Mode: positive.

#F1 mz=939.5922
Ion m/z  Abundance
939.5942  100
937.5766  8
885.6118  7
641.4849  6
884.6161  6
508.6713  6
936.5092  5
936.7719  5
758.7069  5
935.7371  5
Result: Tentative composition C56H84NaO10+. This scan alone may not settle the call. Observed at 689 s.

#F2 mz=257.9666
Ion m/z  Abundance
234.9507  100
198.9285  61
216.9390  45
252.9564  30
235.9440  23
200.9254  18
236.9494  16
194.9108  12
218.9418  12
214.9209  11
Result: Reads as inorganic or metal-containing ion. This scan alone may not settle the call. (p = 0.78). Observed at 798 s.

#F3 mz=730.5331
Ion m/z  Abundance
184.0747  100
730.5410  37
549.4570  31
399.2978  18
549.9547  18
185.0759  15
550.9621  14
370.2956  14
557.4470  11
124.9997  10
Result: Likely the lipid PC 32:2 (C40H76NO8P, [M+H]+). (p = 0.76). Observed at 605 s.
Peaks: 124.9997 C2H6O4P+; 370.2956 C21H40NO4+; 730.5410 precursor

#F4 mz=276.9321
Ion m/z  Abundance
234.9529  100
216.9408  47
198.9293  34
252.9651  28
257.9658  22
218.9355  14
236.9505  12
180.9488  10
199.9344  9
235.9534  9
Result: Reads as inorganic or metal-containing ion. (p = 0.80). Observed at 245 s.

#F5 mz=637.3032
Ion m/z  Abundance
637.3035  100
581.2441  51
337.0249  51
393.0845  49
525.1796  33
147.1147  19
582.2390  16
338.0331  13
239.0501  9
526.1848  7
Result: Tentative composition C33H51O8P2+. (p = 0.58). Observed at 577 s.
Peaks: 393.0845 C15H23O8P2+; 525.1796 C25H35O8P2+ (C8H16 lost); 581.2441 C29H43O8P2+ (C4H8 lost); 637.3035 precursor
Structure candidates for C33H50O8P2 [M+H]+, most likely first: CC(C)(C)c1ccc(OP2(=O)OCC3(CO2)COP(=O)(Oc2ccc(C(C)(C)C)cc2C(C)(C)C)OC3)c(C(C)(C)C)c1 47%; none of these 53%

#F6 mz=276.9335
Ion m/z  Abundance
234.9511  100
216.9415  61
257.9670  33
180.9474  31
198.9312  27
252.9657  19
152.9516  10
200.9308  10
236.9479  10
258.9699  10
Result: Reads as inorganic or metal-containing ion. (p = 0.80). Observed at 335 s.

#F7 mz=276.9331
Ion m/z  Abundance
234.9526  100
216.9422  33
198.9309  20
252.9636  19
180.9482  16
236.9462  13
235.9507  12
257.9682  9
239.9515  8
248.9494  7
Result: Reads as inorganic or metal-containing ion. (p = 0.80). Observed at 308 s.

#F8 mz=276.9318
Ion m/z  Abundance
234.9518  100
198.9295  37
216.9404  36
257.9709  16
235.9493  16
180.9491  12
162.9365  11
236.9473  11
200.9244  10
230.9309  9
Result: Reads as inorganic or metal-containing ion. (p = 0.80). Observed at 434 s.

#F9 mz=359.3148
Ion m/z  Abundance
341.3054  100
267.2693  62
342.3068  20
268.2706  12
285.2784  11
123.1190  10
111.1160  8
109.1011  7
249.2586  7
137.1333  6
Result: Likely the lipid MG 18:0 (C21H42O4, [M+H]+). (p = 0.74). Observed at 608 s.
Peaks: 109.1011 C8H13+; 111.1160 C8H15+; 137.1333 C10H17+; 249.2586 C18H33+ (C3H10O4 lost); 267.2693 C18H35O+ (C3H8O3 lost); 285.2784 C18H37O2+ (C3H6O2 lost); 341.3054 C21H41O3+ (H2O lost)

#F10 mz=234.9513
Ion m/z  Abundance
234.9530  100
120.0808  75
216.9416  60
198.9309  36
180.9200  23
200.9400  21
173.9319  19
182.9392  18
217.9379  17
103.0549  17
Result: Losses from the precursor: H2O to 216.9416, 2 H2O to 198.9309, 3 H2O to 180.9200. No confident formula. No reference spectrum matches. Observed at 64 s.

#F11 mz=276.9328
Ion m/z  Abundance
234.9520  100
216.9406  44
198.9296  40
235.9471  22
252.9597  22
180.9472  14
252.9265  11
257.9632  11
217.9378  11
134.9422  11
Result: Reads as inorganic or metal-containing ion. (p = 0.80). Observed at 432 s.

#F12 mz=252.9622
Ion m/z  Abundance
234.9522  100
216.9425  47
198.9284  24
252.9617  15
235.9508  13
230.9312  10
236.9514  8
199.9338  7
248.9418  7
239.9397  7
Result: Reads as inorganic or metal-containing ion. (p = 0.80). Observed at 48 s.

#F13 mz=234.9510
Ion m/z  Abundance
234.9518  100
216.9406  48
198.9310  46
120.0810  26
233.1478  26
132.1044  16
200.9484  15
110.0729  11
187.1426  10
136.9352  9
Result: Losses from the precursor: H2O to 216.9406, 2 H2O to 198.9310. No confident formula. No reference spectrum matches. Observed at 49 s.

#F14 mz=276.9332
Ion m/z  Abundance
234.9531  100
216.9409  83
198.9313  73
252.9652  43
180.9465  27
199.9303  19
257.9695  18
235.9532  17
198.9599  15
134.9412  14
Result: Reads as inorganic or metal-containing ion. (p = 0.80). Observed at 322 s.

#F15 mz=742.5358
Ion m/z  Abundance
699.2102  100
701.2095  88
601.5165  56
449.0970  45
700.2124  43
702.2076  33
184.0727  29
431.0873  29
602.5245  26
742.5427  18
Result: Tentative composition C41H77NO8P+. Much of the strong signal is not assigned to this ion. Observed at 700 s.

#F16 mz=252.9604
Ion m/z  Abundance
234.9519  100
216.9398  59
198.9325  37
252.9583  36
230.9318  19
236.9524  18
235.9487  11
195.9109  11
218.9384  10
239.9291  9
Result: Reads as inorganic or metal-containing ion. (p = 0.80). Observed at 806 s.

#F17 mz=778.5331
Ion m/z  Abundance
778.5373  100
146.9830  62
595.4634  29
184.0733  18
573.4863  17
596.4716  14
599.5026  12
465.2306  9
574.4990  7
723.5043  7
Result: Likely the lipid PC 34:3 (C42H78NO8P, [M+Na]+). Another ion of the same compound would help confirm this. (p = 0.85). Observed at 644 s.

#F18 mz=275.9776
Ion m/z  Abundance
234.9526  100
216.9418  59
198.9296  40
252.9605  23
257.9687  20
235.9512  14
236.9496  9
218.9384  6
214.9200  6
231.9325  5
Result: Reads as inorganic or metal-containing ion. (p = 0.80). Observed at 777 s.

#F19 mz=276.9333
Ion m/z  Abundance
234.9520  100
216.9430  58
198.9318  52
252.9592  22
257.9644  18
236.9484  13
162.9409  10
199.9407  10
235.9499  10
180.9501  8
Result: Reads as inorganic or metal-containing ion. (p = 0.80). Observed at 364 s.

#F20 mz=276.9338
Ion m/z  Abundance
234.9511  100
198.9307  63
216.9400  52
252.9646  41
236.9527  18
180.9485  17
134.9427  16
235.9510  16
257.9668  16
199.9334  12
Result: Reads as inorganic or metal-containing ion. (p = 0.80). Observed at 344 s.

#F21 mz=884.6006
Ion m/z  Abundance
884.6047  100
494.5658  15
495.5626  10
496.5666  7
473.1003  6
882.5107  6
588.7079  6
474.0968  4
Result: Tentative composition C46H87NNaO13+. This scan alone may not settle the call. Observed at 686 s.

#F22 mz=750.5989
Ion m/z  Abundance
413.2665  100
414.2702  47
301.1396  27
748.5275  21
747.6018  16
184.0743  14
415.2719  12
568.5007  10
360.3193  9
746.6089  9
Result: Formula candidates: C41H85NO8P+ (score 0.29, explains 69%). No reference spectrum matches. Observed at 665 s.

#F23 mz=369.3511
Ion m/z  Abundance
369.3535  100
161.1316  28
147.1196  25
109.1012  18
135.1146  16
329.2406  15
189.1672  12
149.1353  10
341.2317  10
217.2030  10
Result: Ion formula C27H45+; adduct and structure open. Observed at 644 s.

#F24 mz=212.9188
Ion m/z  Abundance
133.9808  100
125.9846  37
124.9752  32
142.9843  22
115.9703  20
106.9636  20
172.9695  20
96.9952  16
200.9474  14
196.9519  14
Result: Reads as inorganic or metal-containing ion. This scan alone may not settle the call. (p = 0.78). Observed at 117 s.

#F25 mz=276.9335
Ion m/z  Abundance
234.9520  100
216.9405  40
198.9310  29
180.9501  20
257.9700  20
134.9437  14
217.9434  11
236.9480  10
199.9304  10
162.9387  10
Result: Reads as inorganic or metal-containing ion. (p = 0.80). Observed at 77 s.

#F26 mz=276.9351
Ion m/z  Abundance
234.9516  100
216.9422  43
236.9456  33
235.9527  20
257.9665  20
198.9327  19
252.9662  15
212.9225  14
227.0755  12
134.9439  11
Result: Reads as inorganic or metal-containing ion. (p = 0.80). Observed at 472 s.

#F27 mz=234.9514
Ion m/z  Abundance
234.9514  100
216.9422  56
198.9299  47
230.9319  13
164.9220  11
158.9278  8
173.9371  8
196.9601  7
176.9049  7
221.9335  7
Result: Losses from the precursor: H2O to 216.9422, 2 H2O to 198.9299. No confident formula. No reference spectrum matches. Observed at 129 s.

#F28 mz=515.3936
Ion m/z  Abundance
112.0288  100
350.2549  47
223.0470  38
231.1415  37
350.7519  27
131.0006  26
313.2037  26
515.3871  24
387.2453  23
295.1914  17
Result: No confident formula. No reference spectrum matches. Observed at 541 s.

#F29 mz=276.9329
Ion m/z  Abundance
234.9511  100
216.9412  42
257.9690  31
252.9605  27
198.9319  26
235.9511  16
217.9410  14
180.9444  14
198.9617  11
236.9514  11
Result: Reads as inorganic or metal-containing ion. (p = 0.80). Observed at 315 s.

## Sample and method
MS platform: maXis
Study design: Subgingival and supragingival biofilms from adults with chronic periodontitis were sampled before and after a sodium hypochlorite or water rinse. Metabolite profiles were measured by LC-MS/MS and related to pocket depth and treatment over three visits.
Method: C18 reversed-phase UPLC, maXis Q-TOF, positive ESI
Time: day 14 (visit 2)
Clinical group: chronic periodontitis
Study: Periodontitis
Keywords: periodontitis
